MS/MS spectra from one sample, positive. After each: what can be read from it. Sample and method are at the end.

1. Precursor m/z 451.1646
over 60%: 331.1301
25 to 60%: 83.0494 [C5H7O+], 117.0101, 165.0314 [C5H10O4P+], 175.0158 [C6H8O4P+], 377.0909 [C15H23O7P2+ (C4H10O lost)], 387.1934, 395.1026 [C15H25O8P2+ (C4H8 lost)], 451.1648 [C19H33O8P2+ precursor]
5 to 25%: 57.0704 [C4H9+], 147.0204 [C5H8O3P+], 181.0261 [C5H10O5P+], 231.0787 [C10H16O4P+], 275.0686, 313.1200 [C15H22O5P+], 321.0292 [C11H15O7P2+], 332.1351, 433.1527 [C19H31O7P2+ (H2O lost)]
ID: Best ion formula, uncertain: C19H33O8P2+. Confidence 0.61. It comes off at 6.0 min.

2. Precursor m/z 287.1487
over 60%: 113.0597 [C6H9O2+]
5 to 25%: 57.0704 [C4H9+], 69.0337 [C4H5O+], 84.9599, 127.1116 [C8H15O+], 222.8996, 240.9099, 243.1594 [C13H23O4+ (CO2 lost)], 268.2628
up to 5%: 69.0702, 70.0655, 71.0857, 86.0603, 87.0444, 109.1009, 120.0808, 194.9045, 245.1283
ID: Best ion formula, uncertain: C14H23O6+. Another ion of the same compound would help confirm this. Confidence 0.70. It comes off at 6.1 min.

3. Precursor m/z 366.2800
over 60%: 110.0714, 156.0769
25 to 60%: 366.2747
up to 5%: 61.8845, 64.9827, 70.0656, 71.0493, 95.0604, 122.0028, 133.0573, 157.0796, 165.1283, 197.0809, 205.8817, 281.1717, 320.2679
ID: Small ions: 156.0769 C6H10N3O2+, 110.0714 C5H8N3+. Possible markers: 110.0714 (histidine immonium). It comes off at 6.1 min.

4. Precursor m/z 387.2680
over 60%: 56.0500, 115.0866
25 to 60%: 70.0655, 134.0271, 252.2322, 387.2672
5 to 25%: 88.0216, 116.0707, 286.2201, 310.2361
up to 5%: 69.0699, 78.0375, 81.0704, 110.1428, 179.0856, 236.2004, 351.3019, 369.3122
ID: Candidate ion formulas, none certain: C20H39N2O3S+, score 0.56. Top candidate: [M+H]+ of C20H38N2O3S. If C20H39N2O3S+: fragments: 286.2201 C16H32NOS+, 252.2322 C16H30NO+, 134.0271 C4H8NO2S+, 116.0707 C5H10NO2+, 115.0866 C5H11N2O+, 88.0216 C3H6NS+, 70.0655 C4H8N+, 56.0500 C3H6N+. It comes off at 6.1 min.

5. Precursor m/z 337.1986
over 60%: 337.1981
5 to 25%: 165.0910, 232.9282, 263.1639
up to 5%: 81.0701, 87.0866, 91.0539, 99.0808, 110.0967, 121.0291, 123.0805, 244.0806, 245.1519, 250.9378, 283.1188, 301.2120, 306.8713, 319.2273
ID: Small ions: 123.0805 C8H11O+, 110.0967 C7H12N+, 99.0808 C6H11O+, 91.0539 C7H7+, 81.0701 C6H9+. Possible markers: 91.0539 (benzyl or tropylium). It comes off at 6.1 min.

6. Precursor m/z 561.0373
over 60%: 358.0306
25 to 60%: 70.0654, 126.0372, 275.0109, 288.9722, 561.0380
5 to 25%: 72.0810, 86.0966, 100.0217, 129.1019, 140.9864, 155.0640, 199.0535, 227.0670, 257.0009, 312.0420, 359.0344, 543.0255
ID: Small ions: 86.0966 C5H12N+, 72.0810 C4H10N+, 70.0654 C4H8N+. Possible markers: 70.0654 (proline immonium). It comes off at 6.2 min.

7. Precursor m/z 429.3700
over 60%: 116.0706 [C5H10NO2+], 429.3690 [C24H49N2O4+ precursor]
25 to 60%: 70.0654 [C4H8N+]
5 to 25%: 60.0812 [C3H10N+], 71.0495 [C4H7O+], 158.0815 [C7H12NO3+], 352.2868, 370.2960 [C21H40NO4+ (C3H9N lost)]
up to 5%: 70.0950, 74.0239 [C2H4NO2+], 75.9459, 88.0754 [C4H10NO+], 112.0757 [C6H10NO+], 187.8100, 209.8098
ID: Best ion formula, uncertain: C24H49N2O4+. Likely class: Carboxylic acids and derivatives. Confidence 0.70. It comes off at 6.2 min.

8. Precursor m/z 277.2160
over 60%: 191.0589, 277.2161 [C18H29O2+ precursor]
25 to 60%: 81.0699 [C6H9+], 93.0700 [C7H9+], 107.0856 [C8H11+], 121.1014 [C9H13+], 135.1169 [C10H15+], 209.0697, 214.0750
5 to 25%: 67.0546 [C5H7+], 69.0703 [C5H9+], 79.0544 [C6H7+], 95.0855 [C7H11+], 133.1012 [C10H13+], 147.1172 [C11H15+], 149.1328 [C11H17+], 173.0486, 259.2048 [C18H27O+ (H2O lost)]
ID: Ion formula C18H29O2+; adduct and structure open. Likely class: Fatty Acyls. Confidence 1.00. It comes off at 6.3 min.

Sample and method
Source given for the study: food fermentation metagenome
Instrument: Q Exactive
Preparation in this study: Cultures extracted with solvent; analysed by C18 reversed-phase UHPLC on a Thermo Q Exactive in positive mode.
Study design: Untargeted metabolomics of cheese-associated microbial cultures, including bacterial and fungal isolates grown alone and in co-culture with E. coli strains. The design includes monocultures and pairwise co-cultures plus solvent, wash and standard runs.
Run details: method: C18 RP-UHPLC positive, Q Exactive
Dataset: cheese cultures - Jan 2018
